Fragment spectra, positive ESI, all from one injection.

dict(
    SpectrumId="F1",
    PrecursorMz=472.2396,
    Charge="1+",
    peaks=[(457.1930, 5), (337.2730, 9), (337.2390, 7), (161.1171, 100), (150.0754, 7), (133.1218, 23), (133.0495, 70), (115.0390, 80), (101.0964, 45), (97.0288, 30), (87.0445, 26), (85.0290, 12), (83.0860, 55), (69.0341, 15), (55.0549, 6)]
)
C19H38NO12+; most likely C19H34O12 as [M+NH4]+. No structure assigned. Retention time: 278 s.
Possible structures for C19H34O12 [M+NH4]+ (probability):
Butyl (S)-3-hydroxybutyrate [arabinosyl-(1->6)-glucoside], CCCCOC(=O)CC(C)OC1OC(COC2OCC(O)C(O)C2O)C(O)C(O)C1O: 0.07
CC1OC1(CCOC1OC(COC2OCC(O)(CO)C2O)C(O)C(O)C1O)C(C)(C)O: 0.07
other: 0.86
Peak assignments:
55.0549 = C4H7+
69.0341 = C4H5O+
83.0860 = C6H11+
85.0290 = C4H5O2+
87.0445 = C4H7O2+
97.0288 = C5H5O2+
101.0964 = C6H13O+
115.0390 = C5H7O3+
133.0495 = C5H9O4+
133.1218 = C7H17O2+
150.0754 = C5H12NO4+
161.1171 = C8H17O3+

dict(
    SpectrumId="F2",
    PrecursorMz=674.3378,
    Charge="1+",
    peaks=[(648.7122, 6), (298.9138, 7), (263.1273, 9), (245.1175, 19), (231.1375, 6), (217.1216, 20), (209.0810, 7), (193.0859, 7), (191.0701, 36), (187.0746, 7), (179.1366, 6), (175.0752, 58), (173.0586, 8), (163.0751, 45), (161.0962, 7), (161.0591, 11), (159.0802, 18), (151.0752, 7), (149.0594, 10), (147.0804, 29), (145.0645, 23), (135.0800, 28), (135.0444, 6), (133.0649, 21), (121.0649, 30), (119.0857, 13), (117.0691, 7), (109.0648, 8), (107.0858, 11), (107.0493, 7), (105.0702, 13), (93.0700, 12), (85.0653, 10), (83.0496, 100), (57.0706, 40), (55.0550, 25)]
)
Ion formula probably C32H52NO14+. Retention time: 452 s.
Peak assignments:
55.0550 = C4H7+
57.0706 = C4H9+
83.0496 = C5H7O+
85.0653 = C5H9O+
93.0700 = C7H9+
105.0702 = C8H9+
107.0493 = C7H7O+
107.0858 = C8H11+
109.0648 = C7H9O+
117.0691 = C9H9+
119.0857 = C9H11+
121.0649 = C8H9O+
133.0649 = C9H9O+
135.0444 = C8H7O2+
135.0800 = C9H11O+
145.0645 = C10H9O+
147.0804 = C10H11O+
149.0594 = C9H9O2+
151.0752 = C9H11O2+
159.0802 = C11H11O+
161.0591 = C10H9O2+
161.0962 = C11H13O+
163.0751 = C10H11O2+
175.0752 = C11H11O2+
187.0746 = C12H11O2+
191.0701 = C11H11O3+
193.0859 = C11H13O3+
209.0810 = C11H13O4+
217.1216 = C14H17O2+
231.1375 = C15H19O2+
245.1175 = C15H17O3+
263.1273 = C15H19O4+

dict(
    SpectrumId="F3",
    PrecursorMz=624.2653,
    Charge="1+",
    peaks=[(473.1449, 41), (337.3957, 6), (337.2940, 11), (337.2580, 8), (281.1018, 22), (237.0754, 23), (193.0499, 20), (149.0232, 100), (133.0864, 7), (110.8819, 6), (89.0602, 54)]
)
C30H42NO13+; most likely C30H38O13 as [M+NH4]+. No structure assigned. Retention time: 367 s.
Peak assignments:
89.0602 = C4H9O2+
133.0864 = C6H13O3+
149.0232 = C8H5O3+
193.0499 = C10H9O4+
237.0754 = C12H13O5+
281.1018 = C14H17O6+

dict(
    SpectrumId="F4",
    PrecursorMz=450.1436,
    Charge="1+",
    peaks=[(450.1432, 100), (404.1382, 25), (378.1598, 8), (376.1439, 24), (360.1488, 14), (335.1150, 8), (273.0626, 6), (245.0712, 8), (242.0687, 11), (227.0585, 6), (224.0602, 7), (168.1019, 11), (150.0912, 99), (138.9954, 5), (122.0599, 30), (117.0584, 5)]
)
Precursor loses CH2O2 to 404.1382, C2H2O3 to 376.1439. No formula scored well. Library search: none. Retention time: 255 s.

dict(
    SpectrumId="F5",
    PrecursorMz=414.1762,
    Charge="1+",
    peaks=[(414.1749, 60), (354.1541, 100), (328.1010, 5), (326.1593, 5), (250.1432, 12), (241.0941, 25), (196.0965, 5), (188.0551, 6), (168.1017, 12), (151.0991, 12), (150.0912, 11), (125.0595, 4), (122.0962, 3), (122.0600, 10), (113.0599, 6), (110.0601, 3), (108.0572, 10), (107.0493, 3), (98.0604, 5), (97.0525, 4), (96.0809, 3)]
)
Ion formula probably C19H28NO9+. Retention time: 258 s.
Peak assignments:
98.0604 = C5H8NO+
108.0572 = C7H8O+•
113.0599 = C6H9O2+
122.0600 = C7H8NO+
125.0595 = C7H9O2+
150.0912 = C9H12NO+
151.0991 = C9H13NO+•
168.1017 = C9H14NO2+
188.0551 = C7H10NO5+
196.0965 = C10H14NO3+
241.0941 = C11H15NO5+•
250.1432 = C14H20NO3+
326.1593 = C16H24NO6+ loss of C3H4O3
354.1541 = C17H24NO7+ loss of C2H4O2
414.1749 = C19H28NO9+ precursor

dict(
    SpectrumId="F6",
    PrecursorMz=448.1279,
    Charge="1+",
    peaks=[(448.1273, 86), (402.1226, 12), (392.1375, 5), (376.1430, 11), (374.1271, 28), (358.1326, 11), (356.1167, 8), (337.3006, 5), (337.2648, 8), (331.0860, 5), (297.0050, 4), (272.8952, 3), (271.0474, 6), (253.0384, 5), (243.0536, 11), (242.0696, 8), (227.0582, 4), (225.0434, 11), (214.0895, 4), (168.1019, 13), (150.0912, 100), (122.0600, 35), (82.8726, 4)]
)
Precursor loses CH2O2 to 402.1226, C2H2O3 to 374.1271. Formula candidates: C18H26NO10S+ 0.86. If C18H26NO10S+: main product ions: 402.1226 C17H24NO8S+, 392.1375 C16H26NO8S+, 376.1430 C16H26NO7S+, 374.1271 C16H24NO7S+, 358.1326 C16H24NO6S+, 356.1167 C16H22NO6S+, 331.0860 C14H19O7S+, 271.0474 C8H15O8S+, 253.0384 C8H13O7S+, 243.0536 C7H15O7S+, 242.0696 C7H16NO6S+, 227.0582 C7H15O6S+, 225.0434 C7H13O6S+, 168.1019 C9H14NO2+, 150.0912 C9H12NO+, 122.0600 C7H8NO+. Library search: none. Retention time: 241 s.

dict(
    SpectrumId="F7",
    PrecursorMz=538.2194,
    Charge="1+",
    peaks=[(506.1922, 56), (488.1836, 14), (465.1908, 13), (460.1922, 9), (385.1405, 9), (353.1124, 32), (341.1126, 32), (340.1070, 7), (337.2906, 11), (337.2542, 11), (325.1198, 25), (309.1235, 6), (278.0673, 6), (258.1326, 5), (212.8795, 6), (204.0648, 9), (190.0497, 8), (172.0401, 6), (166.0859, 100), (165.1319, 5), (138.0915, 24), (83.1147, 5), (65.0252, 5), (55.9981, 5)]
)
C28H32N3O8+; most likely C28H31N3O8 as [M+H]+. No structure assigned. Retention time: 283 s.
Peak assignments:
138.0915 = C8H12NO+
166.0859 = C9H12NO2+
172.0401 = C10H6NO2+
190.0497 = C10H8NO3+
204.0648 = C11H10NO3+
258.1326 = C12H20NO5+
278.0673 = C13H12NO6+
309.1235 = C18H17N2O3+
325.1198 = C18H17N2O4+
341.1126 = C18H17N2O5+
353.1124 = C19H17N2O5+
385.1405 = C20H21N2O6+
465.1908 = C27H29O7+ loss of CH3N3O
488.1836 = C27H26N3O6+ loss of CH6O2
506.1922 = C27H28N3O7+ loss of CH4O

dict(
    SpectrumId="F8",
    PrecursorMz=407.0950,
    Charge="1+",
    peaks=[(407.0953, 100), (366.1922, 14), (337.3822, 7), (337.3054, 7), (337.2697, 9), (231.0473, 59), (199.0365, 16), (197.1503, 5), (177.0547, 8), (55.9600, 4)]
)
Ion formula probably C17H20NaO10+. Retention time: 248 s.
Peak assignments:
177.0547 = C10H9O3+
199.0365 = C10H8NaO3+
231.0473 = C7H12NaO7+
407.0953 = C17H20NaO10+ precursor

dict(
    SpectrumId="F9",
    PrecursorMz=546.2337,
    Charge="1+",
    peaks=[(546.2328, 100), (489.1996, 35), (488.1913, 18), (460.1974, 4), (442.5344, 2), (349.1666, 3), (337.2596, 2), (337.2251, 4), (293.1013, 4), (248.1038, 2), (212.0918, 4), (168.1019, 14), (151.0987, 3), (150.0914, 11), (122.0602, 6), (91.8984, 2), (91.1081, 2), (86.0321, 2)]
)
Formula candidates: C28H36NO10+ 0.77. If C28H36NO10+: fragments: 488.1913 C25H30NO9+, 460.1974 C24H30NO8+, 349.1666 C19H25O6+, 293.1013 C15H17O6+, 212.0918 C10H14NO4+, 168.1019 C9H14NO2+, 150.0914 C9H12NO+. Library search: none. Retention time: 263 s.

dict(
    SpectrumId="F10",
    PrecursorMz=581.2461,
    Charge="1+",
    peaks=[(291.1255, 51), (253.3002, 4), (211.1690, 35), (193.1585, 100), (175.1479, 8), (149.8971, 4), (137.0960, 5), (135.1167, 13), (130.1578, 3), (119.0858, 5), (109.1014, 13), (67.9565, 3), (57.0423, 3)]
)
The ion at 291.1255 would be the monomer if this is a proton-bound dimer. Fragments with one fitting formula: 135.1167 C10H15+, 109.1014 C8H13+. No formula scored well. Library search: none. Retention time: 312 s.

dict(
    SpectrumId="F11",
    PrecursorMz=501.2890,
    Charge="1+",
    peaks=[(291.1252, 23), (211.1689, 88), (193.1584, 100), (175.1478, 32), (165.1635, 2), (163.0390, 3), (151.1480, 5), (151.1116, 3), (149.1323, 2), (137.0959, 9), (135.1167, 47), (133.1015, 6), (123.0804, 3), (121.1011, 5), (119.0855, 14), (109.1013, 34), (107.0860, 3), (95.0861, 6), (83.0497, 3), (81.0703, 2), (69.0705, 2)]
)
C25H42NO9+; most likely C25H38O9 as [M+NH4]+. No structure assigned. What was isolated is the M+1 isotope of that ion. Retention time: 313 s.

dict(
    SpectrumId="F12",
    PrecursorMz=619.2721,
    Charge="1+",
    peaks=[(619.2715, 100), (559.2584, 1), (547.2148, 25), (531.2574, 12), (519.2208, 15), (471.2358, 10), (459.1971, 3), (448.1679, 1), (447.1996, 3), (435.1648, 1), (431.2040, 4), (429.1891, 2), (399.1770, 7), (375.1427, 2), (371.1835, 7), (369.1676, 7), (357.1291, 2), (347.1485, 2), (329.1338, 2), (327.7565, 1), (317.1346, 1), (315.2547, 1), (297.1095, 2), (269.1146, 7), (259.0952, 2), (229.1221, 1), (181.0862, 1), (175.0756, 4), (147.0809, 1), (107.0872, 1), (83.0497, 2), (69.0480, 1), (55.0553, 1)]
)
Ion formula probably C30H44NaO12+. Retention time: 460 s.
Peak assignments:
83.0497 = C5H7O+
147.0809 = C10H11O+
175.0756 = C11H11O2+
181.0862 = C10H13O3+
229.1221 = C15H17O2+
259.0952 = C13H16NaO4+
269.1146 = C15H18NaO3+
297.1095 = C16H18NaO4+
315.2547 = C18H35O4+
317.1346 = C16H22NaO5+
329.1338 = C26H17+
369.1676 = C20H26NaO5+
371.1835 = C20H28NaO5+
399.1770 = C21H28NaO6+
431.2040 = C22H32NaO7+
459.1971 = C23H32NaO8+
547.2148 = C26H36NaO11+ loss of C4H8O
619.2715 = C30H44NaO12+ precursor

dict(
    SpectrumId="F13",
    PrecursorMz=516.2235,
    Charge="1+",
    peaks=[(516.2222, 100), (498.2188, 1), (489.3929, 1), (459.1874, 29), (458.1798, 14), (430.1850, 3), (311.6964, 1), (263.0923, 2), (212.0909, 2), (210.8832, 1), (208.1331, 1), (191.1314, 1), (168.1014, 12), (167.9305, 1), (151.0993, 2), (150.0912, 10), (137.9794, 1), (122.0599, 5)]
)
Formula candidates: C27H34NO9+ 0.75. If C27H34NO9+: fragments: 458.1798 C24H28NO8+, 430.1850 C23H28NO7+, 263.0923 C14H15O5+, 212.0909 C10H14NO4+, 208.1331 C12H18NO2+, 168.1014 C9H14NO2+, 150.0912 C9H12NO+. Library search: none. Retention time: 264 s.

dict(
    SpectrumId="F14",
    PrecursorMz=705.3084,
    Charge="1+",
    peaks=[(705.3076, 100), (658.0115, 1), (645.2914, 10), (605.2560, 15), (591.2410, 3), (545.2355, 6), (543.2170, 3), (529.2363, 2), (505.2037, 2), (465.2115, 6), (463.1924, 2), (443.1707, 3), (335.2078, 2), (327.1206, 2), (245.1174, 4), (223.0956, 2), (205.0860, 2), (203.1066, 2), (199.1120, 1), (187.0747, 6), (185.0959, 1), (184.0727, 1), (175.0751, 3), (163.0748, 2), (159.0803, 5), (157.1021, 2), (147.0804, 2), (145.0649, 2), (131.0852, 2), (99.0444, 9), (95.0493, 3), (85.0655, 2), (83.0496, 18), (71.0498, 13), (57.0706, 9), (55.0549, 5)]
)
Ion formula probably C34H50NaO14+. Retention time: 459 s.
Peak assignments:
55.0549 = C4H7+
57.0706 = C4H9+
71.0498 = C4H7O+
83.0496 = C5H7O+
85.0655 = C5H9O+
95.0493 = C6H7O+
99.0444 = C5H7O2+
131.0852 = C10H11+
145.0649 = C10H9O+
147.0804 = C10H11O+
157.1021 = C12H13+
159.0803 = C11H11O+
163.0748 = C10H11O2+
175.0751 = C11H11O2+
185.0959 = C13H13O+
187.0747 = C12H11O2+
199.1120 = C14H15O+
203.1066 = C13H15O2+
205.0860 = C12H13O3+
223.0956 = C12H15O4+
245.1174 = C15H17O3+
327.1206 = C17H20NaO5+
335.2078 = C16H31O7+
443.1707 = C24H27O8+
463.1924 = C22H32NaO9+
505.2037 = C24H34NaO10+
545.2355 = C27H38NaO10+
591.2410 = C28H40NaO12+
605.2560 = C29H42NaO12+
705.3076 = C34H50NaO14+ precursor

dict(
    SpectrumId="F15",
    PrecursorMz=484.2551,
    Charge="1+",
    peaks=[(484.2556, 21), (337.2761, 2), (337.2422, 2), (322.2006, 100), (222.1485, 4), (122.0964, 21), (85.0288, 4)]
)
C24H38NO9+; most likely C24H37NO9 as [M+H]+. No structure assigned. Retention time: 303 s.
Peak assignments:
122.0964 = C8H12N+
222.1485 = C13H20NO2+
322.2006 = C18H28NO4+
484.2556 = C24H38NO9+ precursor

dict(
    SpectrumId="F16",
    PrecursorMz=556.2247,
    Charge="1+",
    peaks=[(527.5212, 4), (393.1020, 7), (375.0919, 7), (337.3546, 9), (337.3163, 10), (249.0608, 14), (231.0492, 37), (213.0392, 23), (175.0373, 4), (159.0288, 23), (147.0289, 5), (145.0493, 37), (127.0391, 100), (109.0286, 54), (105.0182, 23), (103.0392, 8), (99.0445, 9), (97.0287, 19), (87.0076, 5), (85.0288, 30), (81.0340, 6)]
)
Ion formula probably C22H38NO15+. Retention time: 325 s.
Peak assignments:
81.0340 = C5H5O+
85.0288 = C4H5O2+
87.0076 = C3H3O3+
97.0287 = C5H5O2+
99.0445 = C5H7O2+
103.0392 = C4H7O3+
105.0182 = C3H5O4+
109.0286 = C6H5O2+
127.0391 = C6H7O3+
145.0493 = C6H9O4+
147.0289 = C5H7O5+
159.0288 = C6H7O5+
213.0392 = C9H9O6+
231.0492 = C9H11O7+
249.0608 = C9H13O8+
393.1020 = C15H21O12+

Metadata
Sample origin: Senecio
Mass spectrometer: Orbitrap Fusion
Material: flower
Setting: botanical garden, adult live plants
Data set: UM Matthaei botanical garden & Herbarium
